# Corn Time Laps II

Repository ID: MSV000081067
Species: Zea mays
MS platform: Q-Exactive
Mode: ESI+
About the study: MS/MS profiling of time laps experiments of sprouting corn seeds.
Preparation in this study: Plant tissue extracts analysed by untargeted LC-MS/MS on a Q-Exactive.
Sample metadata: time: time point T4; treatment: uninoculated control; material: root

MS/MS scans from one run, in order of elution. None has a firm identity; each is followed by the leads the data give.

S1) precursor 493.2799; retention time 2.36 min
493.2816 -> I=1000 [precursor],
265.0859 -> I=281 [C17H13O3+],
155.1178 -> I=179 [C8H15N2O+],
251.0701 -> I=119 [C16H11O3+],
119.0493 -> I=90 [C8H7O+],
98.0967 -> I=82 [C6H12N+],
464.2557 -> I=80 [C27H34N3O4+ (CH3N lost)],
229.2032 -> I=68 [C11H25N4O+],
450.2404 -> I=62 [C26H32N3O4+ (C2H5N lost)],
214.1923 -> I=61 [C11H24N3O+],
100.0761 -> I=59 [C5H10NO+],
120.0572 -> I=56 [C8H8O+•],
322.1424 -> I=50,
129.1389 -> I=33 [C7H17N2+],
112.1121 -> I=32 [C7H14N+],
84.0809 -> I=25 [C5H10N+],
212.1761 -> I=24 [C11H22N3O+],
366.1720 -> I=19 [C22H24NO4+],
476.2595 -> I=18,
166.0508 -> I=17 [C8H8NO3+],
348.1580 -> I=17,
285.7046 -> I=15,
128.1293 -> I=14,
96.8733 -> I=13,
120.9062 -> I=13
Result: Tentatively O=C1C2c3cc(ccc3OC2c2ccc(O)cc2)C2CC(O)=NCCCN1CCCCNCCCN2 or a related isomer (C28H36N4O4, [M+H]+). Class: 2-arylbenzofuran flavonoids.
Possible structures for C28H36N4O4 [M+H]+ (probability): O=C1C2c3cc(ccc3OC2c2ccc(O)cc2)C2CC(O)=NCCCN1CCCCNCCCN2 0.35 | O=C1CC2NCCCNCCCCN(CCCN1)C(=O)C=Cc1ccc(O)c(c1)Oc1ccc2cc1 0.12 | O=C1CC2NCCCNCCCCN(CCCN1)C(=O)C1c3c(cccc32)OC1c1ccc(O)cc1 0.11 | O=C1CC2NCCCCNCCCN(CCCN1)C(=O)C1c3cc2ccc3OC1c1ccc(O)cc1 0.06 | not listed 0.36

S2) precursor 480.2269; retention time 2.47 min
209.0810 -> I=1000 [C11H13O4+],
177.0549 -> I=374 [C10H9O3+],
149.0599 -> I=357 [C9H9O2+],
183.0653 -> I=338 [C9H11O4+],
181.0862 -> I=268 [C10H13O3+],
215.0914 -> I=251 [C10H15O5+],
127.0390 -> I=149 [C6H7O3+],
153.0911 -> I=139 [C9H13O2+],
121.0652 -> I=136 [C8H9O+],
85.0286 -> I=133 [C4H5O2+],
93.0336 -> I=111 [C6H5O+],
109.0282 -> I=98 [C6H5O2+],
97.0284 -> I=78 [C5H5O2+],
105.0182 -> I=74 [C3H5O4+],
125.0597 -> I=70 [C7H9O2+],
106.0413 -> I=63,
159.0289 -> I=57 [C6H7O5+],
168.0415 -> I=56
Result: Ion formula probably C25H30N5O5+.

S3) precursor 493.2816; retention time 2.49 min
493.2814 -> I=1000 [precursor],
265.0857 -> I=286 [C17H13O3+],
155.1181 -> I=188 [C8H15N2O+],
251.0704 -> I=130 [C16H11O3+],
119.0493 -> I=90 [C8H7O+],
229.2023 -> I=85 [C11H25N4O+],
464.2537 -> I=79 [C27H34N3O4+ (CH3N lost)],
98.0965 -> I=79 [C6H12N+],
476.2543 -> I=64 [C28H34N3O4+ (NH3 lost)],
120.0571 -> I=61 [C8H8O+•],
100.0758 -> I=54 [C5H10NO+],
322.1440 -> I=54 [C20H20NO3+],
112.1119 -> I=52 [C7H14N+],
450.2431 -> I=50,
419.1969 -> I=38 [C25H27N2O4+ (C3H10N2 lost)],
214.1914 -> I=38 [C11H24N3O+],
84.0809 -> I=38 [C5H10N+],
253.0866 -> I=33 [C16H13O3+],
129.1387 -> I=26 [C7H17N2+],
212.1755 -> I=22 [C11H22N3O+],
269.0817 -> I=20,
169.1338 -> I=12 [C9H17N2O+]
Result: Tentatively O=C1C2c3cc(ccc3OC2c2ccc(O)cc2)C2CC(O)=NCCCN1CCCCNCCCN2 or a related isomer (C28H36N4O4, [M+H]+). Class: 2-arylbenzofuran flavonoids.
Possible structures for C28H36N4O4 [M+H]+ (probability): O=C1C2c3cc(ccc3OC2c2ccc(O)cc2)C2CC(O)=NCCCN1CCCCNCCCN2 0.35 | O=C1CC2NCCCNCCCCN(CCCN1)C(=O)C=Cc1ccc(O)c(c1)Oc1ccc2cc1 0.12 | O=C1CC2NCCCNCCCCN(CCCN1)C(=O)C1c3c(cccc32)OC1c1ccc(O)cc1 0.11 | O=C1CC2NCCCCNCCCN(CCCN1)C(=O)C1c3cc2ccc3OC1c1ccc(O)cc1 0.06 | not listed 0.36

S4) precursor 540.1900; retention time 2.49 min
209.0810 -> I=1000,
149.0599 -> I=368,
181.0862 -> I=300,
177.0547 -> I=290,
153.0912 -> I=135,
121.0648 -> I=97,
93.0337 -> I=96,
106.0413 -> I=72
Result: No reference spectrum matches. Tentative formulas, best first: C21H34NO15+ 0.37. By mass alone: 93.0337 C6H5O+.

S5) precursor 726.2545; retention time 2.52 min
209.0809 -> I=1000 [C11H13O4+],
308.0911 -> I=521,
177.0551 -> I=387 [C10H9O3+],
179.0480 -> I=366,
149.0596 -> I=293 [C9H9O2+],
181.0863 -> I=271 [C10H13O3+],
153.0911 -> I=268 [C9H13O2+],
162.0222 -> I=114 [C5H8NO3S+],
76.0218 -> I=90 [C2H6NS+],
121.0651 -> I=76 [C8H9O+],
409.3824 -> I=52,
327.7818 -> I=51,
357.1506 -> I=50,
208.9011 -> I=50,
348.2378 -> I=49
Result: Ion formula probably C32H44N3O14S+. Class: Carboxylic acids and derivatives.
Possible structures for C32H43N3O14S [M+H]+ (probability): COc1cc(C(SCC(NC(=O)CCC(N)C(=O)O)C(=O)NCC(=O)O)C(CO)Oc2c(OC)cc(C=CCO)cc2OC)cc(OC)c1O (in silico) 0.12 | not listed 0.88

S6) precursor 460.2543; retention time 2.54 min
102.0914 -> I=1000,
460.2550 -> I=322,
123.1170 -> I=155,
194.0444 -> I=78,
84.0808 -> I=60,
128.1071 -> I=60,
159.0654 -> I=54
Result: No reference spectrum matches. Tentative formulas, best first: C22H38NO9+ 0.77. If C22H38NO9+: fragments: 194.0444 C9H8NO4+, 159.0654 C7H11O4+, 123.1170 C9H15+.

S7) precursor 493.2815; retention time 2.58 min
493.2815 -> I=1000 [precursor],
265.0859 -> I=279 [C17H13O3+],
155.1181 -> I=185 [C8H15N2O+],
251.0705 -> I=134 [C16H11O3+],
98.0964 -> I=78 [C6H12N+],
119.0492 -> I=71 [C8H7O+],
229.2023 -> I=68 [C11H25N4O+],
100.0756 -> I=66 [C5H10NO+],
214.1914 -> I=54 [C11H24N3O+],
464.2544 -> I=52 [C27H34N3O4+ (CH3N lost)],
476.2557 -> I=52 [C28H34N3O4+ (NH3 lost)],
120.0572 -> I=51 [C8H8O+•],
322.1443 -> I=49 [C20H20NO3+],
112.1121 -> I=48 [C7H14N+],
450.2398 -> I=43 [C26H32N3O4+ (C2H5N lost)],
84.0810 -> I=35 [C5H10N+],
129.1388 -> I=31 [C7H17N2+],
169.1338 -> I=31 [C9H17N2O+],
419.1966 -> I=30 [C25H27N2O4+ (C3H10N2 lost)],
253.0857 -> I=21 [C16H13O3+],
348.1221 -> I=13,
269.0806 -> I=12 [C16H13O4+]
Result: Tentatively O=C1C2c3cc(ccc3OC2c2ccc(O)cc2)C2CC(O)=NCCCN1CCCCNCCCN2 or a related isomer (C28H36N4O4, [M+H]+). Class: 2-arylbenzofuran flavonoids.
Possible structures for C28H36N4O4 [M+H]+ (probability): O=C1C2c3cc(ccc3OC2c2ccc(O)cc2)C2CC(O)=NCCCN1CCCCNCCCN2 0.35 | O=C1CC2NCCCNCCCCN(CCCN1)C(=O)C=Cc1ccc(O)c(c1)Oc1ccc2cc1 0.12 | O=C1CC2NCCCNCCCCN(CCCN1)C(=O)C1c3c(cccc32)OC1c1ccc(O)cc1 0.11 | O=C1CC2NCCCCNCCCN(CCCN1)C(=O)C1c3cc2ccc3OC1c1ccc(O)cc1 0.06 | not listed 0.36

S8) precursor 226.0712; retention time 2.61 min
166.0501 -> I=1000 [C8H8NO3+ (C2H4O2 lost)],
138.0550 -> I=263 [C7H8NO2+ (C3H4O3 lost)],
110.0601 -> I=149 [C6H8NO+],
95.0492 -> I=113 [C6H7O+],
123.0441 -> I=95 [C7H7O2+],
122.0601 -> I=84 [C7H8NO+],
194.0448 -> I=54 [C9H8NO4+ (CH4O lost)],
151.0266 -> I=47
Result: Tentatively HDMBOA, COc1ccc2c(c1)OC(O)C(=O)N2OC (C10H11NO5, [M+H]+).
Possible structures for C10H11NO5 [M+H]+ (probability): HDMBOA, COc1ccc2c(c1)OC(O)C(=O)N2OC 0.66 | COC(=O)C(=O)Nc1cc(OC)ccc1O (in silico) 0.03 | not listed 0.31

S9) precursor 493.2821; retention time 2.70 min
493.2816 -> I=1000 [precursor],
265.0865 -> I=288 [C17H13O3+],
155.1180 -> I=192 [C8H15N2O+],
251.0709 -> I=142 [C16H11O3+],
464.2545 -> I=104 [C27H34N3O4+ (CH3N lost)],
98.0965 -> I=95 [C6H12N+],
119.0494 -> I=89 [C8H7O+],
331.0810 -> I=77,
112.1122 -> I=64 [C7H14N+],
214.1920 -> I=63 [C11H24N3O+],
229.2025 -> I=62 [C11H25N4O+],
120.0568 -> I=55 [C8H8O+•],
476.2518 -> I=31,
450.2401 -> I=31 [C26H32N3O4+ (C2H5N lost)],
322.1447 -> I=28 [C20H20NO3+],
253.0874 -> I=26 [C16H13O3+],
84.0809 -> I=26 [C5H10N+],
129.1383 -> I=24 [C7H17N2+],
100.0756 -> I=21 [C5H10NO+],
419.1971 -> I=19 [C25H27N2O4+ (C3H10N2 lost)],
287.3102 -> I=19,
312.8170 -> I=14,
194.0919 -> I=14 [C9H12N3O2+],
222.2777 -> I=13,
239.9802 -> I=13,
324.2440 -> I=13 [C21H30N3+],
105.8929 -> I=12,
169.1333 -> I=12 [C9H17N2O+]
Result: Tentatively O=C1C2c3cc(ccc3OC2c2ccc(O)cc2)C2CC(O)=NCCCN1CCCCNCCCN2 or a related isomer (C28H36N4O4, [M+H]+). Class: 2-arylbenzofuran flavonoids.
Possible structures for C28H36N4O4 [M+H]+ (probability): O=C1C2c3cc(ccc3OC2c2ccc(O)cc2)C2CC(O)=NCCCN1CCCCNCCCN2 0.35 | O=C1CC2NCCCNCCCCN(CCCN1)C(=O)C=Cc1ccc(O)c(c1)Oc1ccc2cc1 0.12 | O=C1CC2NCCCNCCCCN(CCCN1)C(=O)C1c3c(cccc32)OC1c1ccc(O)cc1 0.11 | O=C1CC2NCCCCNCCCN(CCCN1)C(=O)C1c3cc2ccc3OC1c1ccc(O)cc1 0.06 | not listed 0.36

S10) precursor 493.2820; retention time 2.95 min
493.2814 -> I=1000 [precursor],
265.0857 -> I=308 [C17H13O3+],
155.1179 -> I=135 [C8H15N2O+],
331.0798 -> I=124,
251.0703 -> I=121 [C16H11O3+],
229.2017 -> I=98 [C11H25N4O+],
98.0964 -> I=58 [C6H12N+],
119.0492 -> I=58 [C8H7O+],
464.2542 -> I=50 [C27H34N3O4+ (CH3N lost)],
214.1917 -> I=43 [C11H24N3O+],
450.2362 -> I=43,
100.0756 -> I=36 [C5H10NO+],
84.0812 -> I=34 [C5H10N+],
212.1760 -> I=34 [C11H22N3O+],
476.2521 -> I=31 [C28H34N3O4+ (NH3 lost)],
112.1119 -> I=31 [C7H14N+],
253.0855 -> I=27 [C16H13O3+],
240.1110 -> I=26,
120.0582 -> I=26,
234.7427 -> I=25,
88.0883 -> I=24
Result: Tentatively O=C1C2c3cc(ccc3OC2c2ccc(O)cc2)C2CC(O)=NCCCN1CCCCNCCCN2 or a related isomer (C28H36N4O4, [M+H]+). Class: 2-arylbenzofuran flavonoids.
Possible structures for C28H36N4O4 [M+H]+ (probability): O=C1C2c3cc(ccc3OC2c2ccc(O)cc2)C2CC(O)=NCCCN1CCCCNCCCN2 0.35 | O=C1CC2NCCCNCCCCN(CCCN1)C(=O)C=Cc1ccc(O)c(c1)Oc1ccc2cc1 0.12 | O=C1CC2NCCCNCCCCN(CCCN1)C(=O)C1c3c(cccc32)OC1c1ccc(O)cc1 0.11 | O=C1CC2NCCCCNCCCN(CCCN1)C(=O)C1c3cc2ccc3OC1c1ccc(O)cc1 0.06 | not listed 0.36

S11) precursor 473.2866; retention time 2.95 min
102.0914 -> I=1000 [C5H12NO+],
473.2862 -> I=438 [precursor],
123.1167 -> I=149 [C9H15+],
81.0700 -> I=45 [C6H9+],
84.0812 -> I=44 [C5H10N+],
184.1699 -> I=43 [C11H22NO+]
Result: Ion formula probably C23H41N2O8+.

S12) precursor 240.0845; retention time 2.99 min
172.0969 -> I=1000 [C8H14NO3+ (CHNaO2 lost)],
87.0443 -> I=738 [C4H7O2+],
158.0813 -> I=351 [C7H12NO3+ (C2H3NaO2 lost)],
240.0838 -> I=172 [precursor],
86.0601 -> I=55 [C4H8NO+],
195.1214 -> I=44
Result: Ion formula probably C9H15NNaO5+. Another ion of the same compound would help confirm this.

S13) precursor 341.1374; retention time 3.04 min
137.0598 -> I=1000 [C8H9O2+],
175.0755 -> I=257 [C11H11O2+],
251.1076 -> I=242 [C17H15O2+ (C3H6O3 lost)],
279.1001 -> I=192,
311.1270 -> I=157 [C19H19O4+ (CH2O lost)],
187.0757 -> I=150 [C12H11O2+],
161.0596 -> I=146 [C10H9O2+],
199.0754 -> I=129 [C13H11O2+],
219.0809 -> I=63 [C16H11O+],
247.0747 -> I=41 [C17H11O2+ (C3H10O3 lost)]
Result: Tentatively pinoresinol, COc1cc(C2OCC3C(c4ccc(O)c(OC)c4)OCC23)ccc1O or a related isomer (C20H22O6, [M+H-H2O]+).
Possible structures for C20H22O6 [M+H-H2O]+ (probability): pinoresinol, COc1cc(C2OCC3C(c4ccc(O)c(OC)c4)OCC23)ccc1O 0.37 | Dehydrodiconiferyl alcohol, COc1cc(C2Oc3c(OC)cc(C=CCO)cc3C2CO)ccc1O 0.09 | not listed 0.54

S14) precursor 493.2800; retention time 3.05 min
493.2815 -> I=1000 [precursor],
265.0857 -> I=309 [C17H13O3+],
155.1178 -> I=148 [C8H15N2O+],
331.0815 -> I=139,
251.0703 -> I=111 [C16H11O3+],
98.0966 -> I=104 [C6H12N+],
119.0491 -> I=48 [C8H7O+],
450.2389 -> I=48 [C26H32N3O4+ (C2H5N lost)],
120.0567 -> I=46 [C8H8O+•],
229.2021 -> I=40 [C11H25N4O+],
464.2557 -> I=35 [C27H34N3O4+ (CH3N lost)],
214.1913 -> I=35 [C11H24N3O+],
100.0753 -> I=34 [C5H10NO+],
84.0808 -> I=32 [C5H10N+],
98.0008 -> I=25,
160.8404 -> I=24,
118.0205 -> I=22
Result: Tentatively O=C1C2c3cc(ccc3OC2c2ccc(O)cc2)C2CC(O)=NCCCN1CCCCNCCCN2 or a related isomer (C28H36N4O4, [M+H]+).
Possible structures for C28H36N4O4 [M+H]+ (probability): O=C1C2c3cc(ccc3OC2c2ccc(O)cc2)C2CC(O)=NCCCN1CCCCNCCCN2 0.35 | O=C1CC2NCCCNCCCCN(CCCN1)C(=O)C=Cc1ccc(O)c(c1)Oc1ccc2cc1 0.12 | O=C1CC2NCCCNCCCCN(CCCN1)C(=O)C1c3c(cccc32)OC1c1ccc(O)cc1 0.11 | O=C1CC2NCCCCNCCCN(CCCN1)C(=O)C1c3cc2ccc3OC1c1ccc(O)cc1 0.06 | not listed 0.36

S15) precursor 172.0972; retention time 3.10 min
87.0442 -> I=1000 [C4H7O2+ (C4H7NO lost)],
172.0972 -> I=245 [precursor],
148.9771 -> I=128,
130.9666 -> I=74,
86.0601 -> I=55 [C4H8NO+ (C4H6O2 lost)]
Result: Ion formula probably C8H14NO3+. This scan alone may not settle the call.

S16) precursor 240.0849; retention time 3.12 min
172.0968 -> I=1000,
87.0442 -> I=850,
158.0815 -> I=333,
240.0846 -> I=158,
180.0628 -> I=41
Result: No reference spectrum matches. Tentative formulas, best first: C9H15NNaO5+ 0.09. By mass alone: 158.0815 C7H12NO3+, 87.0442 C4H7O2+.
